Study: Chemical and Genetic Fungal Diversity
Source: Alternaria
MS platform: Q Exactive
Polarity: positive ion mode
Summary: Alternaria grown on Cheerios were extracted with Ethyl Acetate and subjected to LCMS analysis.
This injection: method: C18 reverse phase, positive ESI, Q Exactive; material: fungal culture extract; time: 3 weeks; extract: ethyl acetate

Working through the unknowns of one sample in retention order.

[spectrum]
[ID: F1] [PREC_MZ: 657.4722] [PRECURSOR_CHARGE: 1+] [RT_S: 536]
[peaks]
359.2216=690 <C22H31O4+>
341.2108=999 <C22H29O3+>
327.1953=381 <C21H27O3+>
312.2979=260
309.1847=357 <C21H25O2+>
285.1488=271 <C18H21O3+>
273.1471=254
187.1481=328 <C14H19+>
145.1012=341 <C11H13+>
123.0440=344 <C7H7O2+>
-> Ion C40H65O7+, likely [M+H]+ of C40H64O7; structure open.

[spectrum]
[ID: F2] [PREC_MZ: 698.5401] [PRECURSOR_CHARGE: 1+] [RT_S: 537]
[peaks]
680.3617=27
312.2975=114
311.2942=999 <C20H39O2+>
210.1490=25
177.1122=26
133.0859=83 <C6H13O3+>
89.0597=131 <C4H9O2+>
69.0699=24
-> Likely CCCCCCCCCCCCCCCCCC(=O)OCCOCCOCCOCCOCCOCCOCCOCCOCCO or a close isomer (C36H72O11, [M+NH4]+). Likely class: Fatty Acyls.
Possible structures for C36H72O11 [M+NH4]+ (probability): CCCCCCCCCCCCCCCCCC(=O)OCCOCCOCCOCCOCCOCCOCCOCCOCCO (0.74); none of these (0.26)

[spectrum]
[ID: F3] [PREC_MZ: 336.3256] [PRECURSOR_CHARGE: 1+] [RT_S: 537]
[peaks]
313.0692=381
238.9960=340
229.9593=999
109.1012=324 <C8H13+>
97.1012=272 <C7H13+>
95.0855=502 <C7H11+>
83.0855=279 <C6H11+>
81.0699=517 <C6H9+>
69.0700=328 <C5H9+>
67.0543=332 <C5H7+>
-> Ion formula C22H42NO+; adduct and structure open.
